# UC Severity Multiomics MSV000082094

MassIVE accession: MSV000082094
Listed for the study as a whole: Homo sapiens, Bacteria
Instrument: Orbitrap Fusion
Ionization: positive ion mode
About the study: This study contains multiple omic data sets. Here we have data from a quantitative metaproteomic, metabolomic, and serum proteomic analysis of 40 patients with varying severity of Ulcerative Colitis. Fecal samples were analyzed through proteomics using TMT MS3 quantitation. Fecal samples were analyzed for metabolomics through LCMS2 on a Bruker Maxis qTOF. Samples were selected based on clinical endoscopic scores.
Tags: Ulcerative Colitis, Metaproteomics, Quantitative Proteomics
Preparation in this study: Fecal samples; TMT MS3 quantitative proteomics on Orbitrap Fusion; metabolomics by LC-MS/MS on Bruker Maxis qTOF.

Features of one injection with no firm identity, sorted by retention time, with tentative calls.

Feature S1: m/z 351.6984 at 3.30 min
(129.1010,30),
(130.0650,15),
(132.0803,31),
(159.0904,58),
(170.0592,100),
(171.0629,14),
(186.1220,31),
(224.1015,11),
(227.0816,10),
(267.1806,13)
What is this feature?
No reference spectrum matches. Formula: undetermined. Fragments with one fitting formula: 132.0803 C9H10N+, 130.0650 C9H8N+.

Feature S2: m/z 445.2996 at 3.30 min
(86.0971,44) = C5H12N+,
(151.0372,21) = C8H7O3+,
(159.0910,13) = C10H11N2+,
(185.1633,25) = C10H21N2O+,
(199.1788,100) = C11H23N2O+,
(200.1788,11),
(201.1215,19) = C9H17N2O3+,
(208.0958,26) = C11H14NO3+,
(219.1332,11) = C9H19N2O4+,
(227.1742,27) = C12H23N2O2+
Identity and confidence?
Ion formula probably C21H41N4O6+. This spectrum alone may not be enough to confirm it.

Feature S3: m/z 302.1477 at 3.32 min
(117.0573,9),
(120.0812,10),
(130.0646,45) = C9H8N+,
(132.0802,100) = C9H10N+,
(133.0842,14),
(142.0639,17) = C10H8N+,
(159.0910,94) = C10H11N2+,
(160.0722,9) = C5H10N3O3+,
(160.0932,10),
(170.0585,18) = C11H8NO+
Best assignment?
[M+H]+ of C16H19N3O3; probably trp-pro, NC(Cc1c[nH]c2ccccc12)C(=O)N1CCCC1C(=O)O or a near isomer.
Possible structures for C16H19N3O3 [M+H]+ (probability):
- trp-pro, NC(Cc1c[nH]c2ccccc12)C(=O)N1CCCC1C(=O)O: 0.81
- other: 0.19

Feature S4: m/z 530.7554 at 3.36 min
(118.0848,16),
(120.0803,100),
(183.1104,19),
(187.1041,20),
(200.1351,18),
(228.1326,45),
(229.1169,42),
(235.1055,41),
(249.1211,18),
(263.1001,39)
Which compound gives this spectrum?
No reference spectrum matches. Formula: undetermined. Fragments with one fitting formula: 118.0848 C5H12NO2+.

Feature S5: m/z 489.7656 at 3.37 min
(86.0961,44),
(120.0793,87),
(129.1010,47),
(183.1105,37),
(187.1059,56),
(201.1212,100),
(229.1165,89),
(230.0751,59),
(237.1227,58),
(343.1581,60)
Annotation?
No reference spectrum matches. Formula: undetermined. Fragments with one fitting formula: 86.0961 C5H12N+. Commonly read as 86.0961 (leucine or isoleucine immonium), though other structures fit.

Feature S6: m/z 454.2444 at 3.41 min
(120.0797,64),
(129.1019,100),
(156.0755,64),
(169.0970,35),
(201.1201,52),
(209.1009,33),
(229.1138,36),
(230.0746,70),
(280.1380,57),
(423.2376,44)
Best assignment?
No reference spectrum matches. Formula: undetermined.

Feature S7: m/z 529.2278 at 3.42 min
(110.0709,42) = C5H8N3+,
(120.0800,100),
(121.0845,23),
(166.0863,43) = C9H12NO2+,
(187.1042,61),
(200.1391,23) = C9H18N3O2+,
(209.1015,34),
(249.1202,46),
(277.1147,26),
(285.1346,19)
Identity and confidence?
Ion C26H33N4O8+, likely [M+H]+ of C26H32N4O8; structure open. This scan alone may not settle the call.
Possible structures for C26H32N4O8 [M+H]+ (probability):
- NC(Cc1ccccc1)C(=O)NC(CCC(=O)O)C(=O)NC(CO)C(=O)NC(Cc1ccccc1)C(=O)O (in silico): 0.17
- other: 0.83

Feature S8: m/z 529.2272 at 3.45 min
(110.0736,15),
(120.0801,100),
(166.0872,32),
(187.1068,48) = C8H15N2O3+,
(207.1145,14) = C16H15+,
(209.1050,22) = C14H13N2+,
(249.1219,45) = C13H17N2O3+,
(253.1128,16) = C7H17N4O6+,
(277.1158,25) = C14H17N2O4+,
(322.1907,13) = C20H24N3O+
What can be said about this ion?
Ion C26H33N4O8+, likely [M+H]+ of C26H32N4O8; structure open. This scan alone may not settle the call.
Possible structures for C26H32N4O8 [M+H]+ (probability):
- NC(Cc1ccccc1)C(=O)NC(CCC(=O)O)C(=O)NC(CO)C(=O)NC(Cc1ccccc1)C(=O)O (in silico): 0.19
- other: 0.81

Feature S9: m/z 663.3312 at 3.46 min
(156.0766,5) = C6H10N3O2+,
(216.0963,11) = C8H14N3O4+,
(231.0972,6),
(244.0917,10) = C9H14N3O5+,
(286.1745,100) = C13H24N3O4+,
(287.1776,13),
(378.1630,6),
(387.2198,11),
(645.3172,5) = C31H45N6O9+ (H2O lost),
(663.3344,15) = precursor
Annotation?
Ion C31H47N6O10+, likely [M+H]+ of C31H46N6O10; structure open. This scan alone may not settle the call.
Possible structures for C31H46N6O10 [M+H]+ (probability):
- CC(NC(=O)C1CCCN1C(=O)C(NC(=O)C(Cc1ccccc1)NC(=O)C(N)CCC(=O)O)C(C)O)C(=O)NC(C(=O)O)C(C)C (in silico): 0.15
- other: 0.85

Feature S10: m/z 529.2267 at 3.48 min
(102.0542,10) = C4H8NO2+,
(110.0709,17) = C5H8N3+,
(120.0797,100),
(166.0845,21) = C9H12NO2+,
(181.1060,11),
(187.1060,43) = C8H15N2O3+,
(192.0748,15) = C9H10N3O2+,
(209.1010,52),
(249.1210,15) = C13H17N2O3+,
(322.1839,13)
Which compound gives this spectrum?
Ion C26H33N4O8+, likely [M+H]+ of C26H32N4O8; structure open. This scan alone may not settle the call.
Possible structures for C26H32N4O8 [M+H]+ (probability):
- NC(Cc1ccccc1)C(=O)NC(CCC(=O)O)C(=O)NC(CO)C(=O)NC(Cc1ccccc1)C(=O)O (in silico): 0.19
- other: 0.81

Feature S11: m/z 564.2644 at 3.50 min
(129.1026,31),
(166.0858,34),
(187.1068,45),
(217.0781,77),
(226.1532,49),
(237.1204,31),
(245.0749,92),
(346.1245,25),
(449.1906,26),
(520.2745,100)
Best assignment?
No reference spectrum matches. Formula: undetermined. Losses from the precursor: CO2 to 520.2745. Fragments with one fitting formula: 129.1026 C6H13N2O+.

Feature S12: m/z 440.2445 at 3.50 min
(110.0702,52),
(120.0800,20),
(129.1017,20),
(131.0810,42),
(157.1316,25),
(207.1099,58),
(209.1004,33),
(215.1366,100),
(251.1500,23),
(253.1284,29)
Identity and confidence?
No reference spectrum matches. Formula: undetermined.

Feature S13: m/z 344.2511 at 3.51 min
(86.0958,100) = C5H12N+,
(87.1000,5),
(110.0685,9),
(120.0773,5),
(184.1068,5) = C8H14N3O2+,
(185.1627,16) = C10H21N2O+,
(199.1792,24) = C11H23N2O+,
(212.1188,4),
(231.1623,6),
(250.1484,5)
Identity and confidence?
Ion formula probably C17H34N3O4+.
Possible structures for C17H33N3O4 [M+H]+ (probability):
- Leu-Val-Leu, CC(C)CC(N)C(=O)NC(C(=O)NC(CC(C)C)C(=O)O)C(C)C: 0.08
- Ile-Ile-Val, CCC(C)C(N)C(=O)NC(C(=O)NC(C(=O)O)C(C)C)C(C)CC: 0.05
- Ile-Leu-Val, CCC(C)C(N)C(=O)NC(CC(C)C)C(=O)NC(C(=O)O)C(C)C: 0.03
- Leu-Ile-Val, CCC(C)C(NC(=O)C(N)CC(C)C)C(=O)NC(C(=O)O)C(C)C: 0.03
- Leu-Val-Ile, CCC(C)C(NC(=O)C(NC(=O)C(N)CC(C)C)C(C)C)C(=O)O: 0.03
- other: 0.78

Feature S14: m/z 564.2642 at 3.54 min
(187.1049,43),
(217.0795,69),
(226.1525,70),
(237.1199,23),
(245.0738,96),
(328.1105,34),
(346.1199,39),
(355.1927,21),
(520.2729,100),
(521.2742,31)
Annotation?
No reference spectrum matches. Formula: undetermined. Losses from the precursor: CO2 to 520.2729.

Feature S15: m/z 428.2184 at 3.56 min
(86.0966,24) = C5H12N+,
(120.0790,74),
(129.1013,28) = C6H13N2O+,
(159.0904,21) = C10H11N2+,
(166.0833,49),
(209.1015,40),
(229.1502,25),
(277.1189,21),
(280.1361,100),
(393.2236,28)
Annotation?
Ion formula probably C23H30N3O5+. This scan alone may not settle the call.

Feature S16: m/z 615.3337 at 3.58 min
(157.0950,24),
(167.0802,57) = C8H11N2O2+,
(185.0896,100),
(201.1206,89),
(203.1363,35),
(229.1152,20),
(280.1612,47) = C9H22N5O5+,
(298.1730,32),
(387.2199,91),
(388.2221,19)
What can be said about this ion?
Ion C27H47N6O10+, likely [M+H]+ of C27H46N6O10; structure open.

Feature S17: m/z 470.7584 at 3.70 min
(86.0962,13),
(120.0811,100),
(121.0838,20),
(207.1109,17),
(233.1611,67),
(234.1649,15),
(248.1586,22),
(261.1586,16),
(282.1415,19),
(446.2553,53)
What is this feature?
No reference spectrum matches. Formula: undetermined. Fragments with one fitting formula: 86.0962 C5H12N+.

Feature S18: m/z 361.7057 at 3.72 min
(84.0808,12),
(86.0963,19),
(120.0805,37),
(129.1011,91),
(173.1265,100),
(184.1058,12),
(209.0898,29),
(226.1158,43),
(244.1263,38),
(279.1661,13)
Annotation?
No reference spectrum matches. Formula: undetermined. Fragments with one fitting formula: 86.0963 C5H12N+, 84.0808 C5H10N+. Commonly read as 86.0963 (leucine or isoleucine immonium), though other structures fit.

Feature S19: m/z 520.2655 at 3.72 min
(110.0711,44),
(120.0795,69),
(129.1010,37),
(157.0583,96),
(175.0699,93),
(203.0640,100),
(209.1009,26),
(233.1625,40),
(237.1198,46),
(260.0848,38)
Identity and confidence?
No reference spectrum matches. Formula: undetermined.

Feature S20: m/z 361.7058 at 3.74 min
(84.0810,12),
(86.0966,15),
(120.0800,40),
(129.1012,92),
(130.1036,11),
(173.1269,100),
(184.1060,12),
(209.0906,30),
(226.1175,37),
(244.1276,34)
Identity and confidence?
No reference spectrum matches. Formula: undetermined. Fragments with one fitting formula: 86.0966 C5H12N+, 84.0810 C5H10N+.

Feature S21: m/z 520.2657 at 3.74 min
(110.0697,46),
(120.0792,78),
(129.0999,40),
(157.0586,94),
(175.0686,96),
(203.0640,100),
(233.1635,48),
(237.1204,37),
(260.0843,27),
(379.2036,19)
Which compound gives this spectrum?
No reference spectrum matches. Formula: undetermined.

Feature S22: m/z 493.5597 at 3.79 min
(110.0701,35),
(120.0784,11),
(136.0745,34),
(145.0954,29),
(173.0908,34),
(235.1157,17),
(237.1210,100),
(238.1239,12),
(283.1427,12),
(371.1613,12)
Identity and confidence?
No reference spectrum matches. Formula: undetermined. Fragments with one fitting formula: 145.0954 C6H13N2O2+.

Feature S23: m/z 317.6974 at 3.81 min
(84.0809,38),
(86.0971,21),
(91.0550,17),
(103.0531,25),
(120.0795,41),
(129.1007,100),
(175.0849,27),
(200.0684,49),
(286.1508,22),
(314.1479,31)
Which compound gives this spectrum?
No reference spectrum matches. Formula: undetermined. Fragments with one fitting formula: 91.0550 C7H7+, 86.0971 C5H12N+, 84.0809 C5H10N+. Commonly read as 91.0550 (benzyl or tropylium), 84.0809 (lysine or pipecolate immonium), though other structures fit.

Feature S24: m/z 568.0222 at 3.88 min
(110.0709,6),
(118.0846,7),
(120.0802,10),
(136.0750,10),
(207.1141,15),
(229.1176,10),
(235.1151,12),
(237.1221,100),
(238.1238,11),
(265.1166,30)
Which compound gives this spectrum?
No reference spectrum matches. Formula: undetermined. Fragments with one fitting formula: 118.0846 C5H12NO2+.

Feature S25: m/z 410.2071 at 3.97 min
(103.0528,9) = C8H7+,
(104.0507,6),
(120.0789,100),
(130.0650,15) = C9H8N+,
(132.0793,12) = C9H10N+,
(132.1003,11) = C6H14NO2+,
(158.0941,14),
(206.0980,43) = C12H16NS+,
(207.0987,9),
(251.1175,17)
What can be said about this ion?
[M+H]+ of C20H31N3O4S; a weak lead is Met-Phe-Leu, CSCCC(N)C(=O)NC(Cc1ccccc1)C(=O)NC(CC(C)C)C(=O)O or something close to it.
Possible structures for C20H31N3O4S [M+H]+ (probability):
- Met-Phe-Leu, CSCCC(N)C(=O)NC(Cc1ccccc1)C(=O)NC(CC(C)C)C(=O)O: 0.52
- Met-Phe-Ile, CCC(C)C(NC(=O)C(Cc1ccccc1)NC(=O)C(N)CCSC)C(=O)O: 0.06
- other: 0.42

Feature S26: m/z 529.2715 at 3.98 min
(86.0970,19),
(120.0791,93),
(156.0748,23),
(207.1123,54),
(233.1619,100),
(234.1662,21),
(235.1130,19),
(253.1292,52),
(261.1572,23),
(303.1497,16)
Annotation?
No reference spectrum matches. Formula: undetermined. Fragments with one fitting formula: 86.0970 C5H12N+. Commonly read as 86.0970 (leucine or isoleucine immonium), though other structures fit.

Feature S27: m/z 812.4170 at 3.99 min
(199.1074,14) = C9H15N2O3+,
(233.1619,11),
(261.1572,10),
(282.1431,14),
(318.1624,100),
(330.1820,20),
(348.1885,17),
(465.2308,9),
(477.2458,9),
(812.4097,13) = precursor
Which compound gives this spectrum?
Ion formula probably C40H58N7O11+.
Possible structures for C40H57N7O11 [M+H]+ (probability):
- CC(C)CC(NC(=O)C(N)Cc1ccccc1)C(=O)NC(CO)C(=O)NC(Cc1ccccc1)C(=O)N1CCCC1C(=O)NC(C(=O)NC(C(=O)O)C(C)O)C(C)O (in silico): 0.13
- other: 0.87

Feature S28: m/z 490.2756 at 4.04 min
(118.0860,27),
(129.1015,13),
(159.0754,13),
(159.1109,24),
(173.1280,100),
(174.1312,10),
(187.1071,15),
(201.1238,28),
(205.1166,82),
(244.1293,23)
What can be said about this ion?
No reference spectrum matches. Formula: undetermined. Fragments with one fitting formula: 118.0860 C5H12NO2+.

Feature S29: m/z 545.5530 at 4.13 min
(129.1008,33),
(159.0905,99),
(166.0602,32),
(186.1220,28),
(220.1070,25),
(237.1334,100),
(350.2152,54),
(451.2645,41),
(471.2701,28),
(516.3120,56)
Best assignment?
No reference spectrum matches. Formula: undetermined.

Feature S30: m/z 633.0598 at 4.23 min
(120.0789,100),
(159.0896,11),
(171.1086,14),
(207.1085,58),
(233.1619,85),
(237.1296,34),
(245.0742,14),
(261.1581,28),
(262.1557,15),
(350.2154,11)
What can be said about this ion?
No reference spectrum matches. Formula: undetermined.

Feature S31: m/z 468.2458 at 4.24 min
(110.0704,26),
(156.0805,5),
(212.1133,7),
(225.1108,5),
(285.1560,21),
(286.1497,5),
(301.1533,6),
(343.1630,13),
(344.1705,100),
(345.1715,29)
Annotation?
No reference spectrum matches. Candidate ion formulas, none certain: C26H34N3O5+ (score 0.24, explains 90%). Fragments with one fitting formula: 156.0805 C11H10N+.

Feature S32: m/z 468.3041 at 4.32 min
(95.0609,12) = C5H7N2+,
(95.0839,10) = C7H11+,
(110.0716,100) = C5H8N3+,
(112.0823,8),
(156.0768,64) = C6H10N3O2+,
(157.0773,8),
(295.2201,10) = C13H31N2O5+,
(422.2992,40) = C23H40N3O4+ (CH2O2 lost),
(423.3027,12),
(468.3014,96) = precursor
Identity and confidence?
Ion formula probably C24H42N3O6+.
Possible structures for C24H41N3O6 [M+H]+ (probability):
- CCCCCCCCC1OOC(CCCCCCCC(=O)NC(Cc2cnc[nH]2)C(=O)O)O1 (in silico): 0.12
- other: 0.88

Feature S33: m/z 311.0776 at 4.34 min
(92.0499,24) = C6H6N+ from *c1ccc(N)cc1,
(108.0431,100) = C6H6NO+,
(110.0618,13),
(127.0492,11) = C5H7N2O2+,
(154.0597,15) = C6H8N3O2+ from *Nc1cc(OC)nc(OC)n1,
(156.0119,24) = C6H6NO2S+ from *S(=O)(=O)c1ccc(N)cc1,
(156.0768,93) = C6H10N3O2+ from *Nc1cc(OC)nc(OC)n1,
(157.0453,14),
(173.0542,20) = C6H9N2O4+,
(230.0752,11)
Annotation?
[M+H]+ of C12H14N4O4S, probably Sulfadimethoxine, COc1cc(NS(=O)(=O)c2ccc(N)cc2)nc(OC)n1.
Possible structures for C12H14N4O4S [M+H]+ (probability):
- Sulfadimethoxine, COc1cc(NS(=O)(=O)c2ccc(N)cc2)nc(OC)n1: 0.75
- sulphamoprine, COc1cc(OC)nc(NS(=O)(=O)c2ccc(N)cc2)n1: 0.09
- Sulfadoxine, COc1ncnc(NS(=O)(=O)c2ccc(N)cc2)c1OC: 0.05
- other: 0.11

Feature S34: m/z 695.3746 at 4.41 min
(227.1415,6) = C16H19O+,
(337.2504,24),
(338.2546,9),
(462.2643,100) = C22H40NO9+,
(463.2664,37),
(464.2635,8) = C22H42NO7S+,
(480.2724,27),
(481.2734,10),
(498.2816,17),
(516.3080,6)
Best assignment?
Ion formula probably C32H59N2O12S+. Another ion of the same compound would help confirm this.
